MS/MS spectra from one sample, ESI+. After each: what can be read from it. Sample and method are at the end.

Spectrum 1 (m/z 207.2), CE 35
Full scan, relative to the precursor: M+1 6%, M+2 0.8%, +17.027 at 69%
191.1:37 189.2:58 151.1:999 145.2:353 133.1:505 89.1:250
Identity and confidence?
Best ion formula, uncertain: C10H23O4+. A better scan would help confirm this. Retention 27.3 min.

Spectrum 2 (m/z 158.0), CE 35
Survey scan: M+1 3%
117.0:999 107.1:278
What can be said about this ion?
Likely inorganic or metal-containing ion. A better scan would help confirm this. Retention 26.8 min.

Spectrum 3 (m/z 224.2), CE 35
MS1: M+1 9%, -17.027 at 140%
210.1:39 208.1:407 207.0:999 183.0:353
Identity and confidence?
Best ion formula, uncertain: C10H26NO4+. Another ion of the same compound would help confirm this. Retention 27.2 min.

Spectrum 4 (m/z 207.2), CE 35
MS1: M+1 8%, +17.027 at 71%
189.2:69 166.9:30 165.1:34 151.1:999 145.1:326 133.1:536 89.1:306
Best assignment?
Best ion formula, uncertain: C10H23O4+. A better scan would help confirm this. Retention 27.2 min.

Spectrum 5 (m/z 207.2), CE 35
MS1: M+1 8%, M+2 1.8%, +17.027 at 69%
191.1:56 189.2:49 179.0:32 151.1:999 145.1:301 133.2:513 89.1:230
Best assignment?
Best ion formula, uncertain: C10H23O4+. A better scan would help confirm this. Retention 27.4 min.

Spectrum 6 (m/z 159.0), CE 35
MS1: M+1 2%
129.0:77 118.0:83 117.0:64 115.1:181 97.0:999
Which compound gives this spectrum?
Likely inorganic or metal-containing ion. A better scan would help confirm this. Retention 27.3 min.

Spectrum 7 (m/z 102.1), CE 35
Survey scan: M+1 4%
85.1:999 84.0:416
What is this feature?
Best ion formula, uncertain: C5H12NO+. Retention 26.7 min.

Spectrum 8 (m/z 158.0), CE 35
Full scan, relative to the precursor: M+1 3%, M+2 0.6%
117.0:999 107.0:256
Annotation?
Likely inorganic or metal-containing ion. A better scan would help confirm this. Retention 27.0 min.

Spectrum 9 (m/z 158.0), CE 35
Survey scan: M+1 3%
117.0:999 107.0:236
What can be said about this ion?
Likely inorganic or metal-containing ion. A better scan would help confirm this. Retention 27.0 min.

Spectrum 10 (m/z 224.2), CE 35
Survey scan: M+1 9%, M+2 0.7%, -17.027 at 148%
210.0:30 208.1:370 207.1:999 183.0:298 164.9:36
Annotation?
Best ion formula, uncertain: C10H26NO4+. Another ion of the same compound would help confirm this. Retention 27.2 min.

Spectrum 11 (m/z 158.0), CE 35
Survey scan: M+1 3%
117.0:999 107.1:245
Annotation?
Likely inorganic or metal-containing ion. A better scan would help confirm this. Retention 26.9 min.

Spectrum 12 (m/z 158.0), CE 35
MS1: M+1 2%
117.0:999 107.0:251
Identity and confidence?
Likely inorganic or metal-containing ion. A better scan would help confirm this. Retention 26.9 min.

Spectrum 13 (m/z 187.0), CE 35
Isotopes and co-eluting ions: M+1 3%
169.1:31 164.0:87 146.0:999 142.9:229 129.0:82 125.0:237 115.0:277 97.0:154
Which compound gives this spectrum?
Likely inorganic or metal-containing ion. Retention 27.2 min.

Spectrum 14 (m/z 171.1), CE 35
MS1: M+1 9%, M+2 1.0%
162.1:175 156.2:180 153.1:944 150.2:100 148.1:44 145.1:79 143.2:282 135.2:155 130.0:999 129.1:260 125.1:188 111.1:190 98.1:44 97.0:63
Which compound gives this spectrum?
Best ion formula, uncertain: C9H19N2O+. The call may need more than this one scan. Retention 27.1 min.

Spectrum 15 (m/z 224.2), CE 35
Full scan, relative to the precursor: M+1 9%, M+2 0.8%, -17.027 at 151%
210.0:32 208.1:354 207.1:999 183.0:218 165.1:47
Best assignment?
Best ion formula, uncertain: C10H26NO4+. Another ion of the same compound would help confirm this. Retention 27.1 min.

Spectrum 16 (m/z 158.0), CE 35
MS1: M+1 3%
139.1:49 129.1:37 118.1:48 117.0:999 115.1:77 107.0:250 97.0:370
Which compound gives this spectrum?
Likely inorganic or metal-containing ion. A better scan would help confirm this. Retention 26.7 min.

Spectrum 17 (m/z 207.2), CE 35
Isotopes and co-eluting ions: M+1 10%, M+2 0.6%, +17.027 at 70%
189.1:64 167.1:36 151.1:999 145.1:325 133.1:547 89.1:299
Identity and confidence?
Best ion formula, uncertain: C10H23O4+. A better scan would help confirm this. Retention 27.2 min.

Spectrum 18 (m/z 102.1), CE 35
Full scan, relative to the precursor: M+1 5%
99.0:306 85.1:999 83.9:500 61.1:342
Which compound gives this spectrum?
Best ion formula, uncertain: C5H12NO+. A better scan would help confirm this. Retention 26.7 min.

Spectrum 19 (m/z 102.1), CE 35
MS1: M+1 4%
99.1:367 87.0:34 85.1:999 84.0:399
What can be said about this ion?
The ion is C5H12NO+. A better scan would help confirm this. Retention 27.4 min.

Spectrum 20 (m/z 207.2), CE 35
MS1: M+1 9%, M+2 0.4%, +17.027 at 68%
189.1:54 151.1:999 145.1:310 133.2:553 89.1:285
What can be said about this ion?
Best ion formula, uncertain: C10H23O4+. A better scan would help confirm this. Retention 27.1 min.

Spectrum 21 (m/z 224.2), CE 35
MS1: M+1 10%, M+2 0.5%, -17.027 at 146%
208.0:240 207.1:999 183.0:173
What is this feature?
Best ion formula, uncertain: C10H26NO4+. Another ion of the same compound would help confirm this. Retention 27.1 min.

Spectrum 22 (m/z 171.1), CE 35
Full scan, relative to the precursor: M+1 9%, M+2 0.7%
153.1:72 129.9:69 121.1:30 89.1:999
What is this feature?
Best ion formula, uncertain: C9H19N2O+. Retention 26.7 min.

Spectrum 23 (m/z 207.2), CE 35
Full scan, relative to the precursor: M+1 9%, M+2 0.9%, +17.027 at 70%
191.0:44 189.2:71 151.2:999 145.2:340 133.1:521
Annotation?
Best ion formula, uncertain: C10H23O4+. A better scan would help confirm this. Retention 27.4 min.

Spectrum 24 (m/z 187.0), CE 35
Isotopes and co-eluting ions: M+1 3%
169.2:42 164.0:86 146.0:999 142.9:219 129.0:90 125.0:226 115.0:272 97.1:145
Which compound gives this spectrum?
Likely inorganic or metal-containing ion. A better scan would help confirm this. Retention 26.7 min.

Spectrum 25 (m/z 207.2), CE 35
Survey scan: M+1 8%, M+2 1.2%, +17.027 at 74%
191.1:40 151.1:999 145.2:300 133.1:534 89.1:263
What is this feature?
Best ion formula, uncertain: C10H23O4+. A better scan would help confirm this. Retention 27.3 min.

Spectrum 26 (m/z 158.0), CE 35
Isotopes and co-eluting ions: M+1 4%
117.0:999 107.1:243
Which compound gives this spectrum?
Likely inorganic or metal-containing ion. A better scan would help confirm this. Retention 27.1 min.

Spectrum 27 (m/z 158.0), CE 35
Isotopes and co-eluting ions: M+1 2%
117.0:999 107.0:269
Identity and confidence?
Likely inorganic or metal-containing ion. A better scan would help confirm this. Retention 26.8 min.

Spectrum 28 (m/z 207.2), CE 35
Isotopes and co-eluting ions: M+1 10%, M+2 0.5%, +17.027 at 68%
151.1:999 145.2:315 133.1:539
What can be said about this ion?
Best ion formula, uncertain: C10H23O4+. A better scan would help confirm this. Retention 27.1 min.

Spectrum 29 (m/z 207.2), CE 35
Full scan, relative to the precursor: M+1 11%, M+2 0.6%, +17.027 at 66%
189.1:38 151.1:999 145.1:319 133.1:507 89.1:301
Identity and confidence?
Best ion formula, uncertain: C10H23O4+. A better scan would help confirm this. Retention 27.1 min.

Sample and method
Listed for the study as a whole: Physcomitrium patens, blank sample
Acquired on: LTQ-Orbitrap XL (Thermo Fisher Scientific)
This injection: organism: Physcomitrium patens; strain: Gransden; treatment: 18O treatment; tissue: gametophore
Project: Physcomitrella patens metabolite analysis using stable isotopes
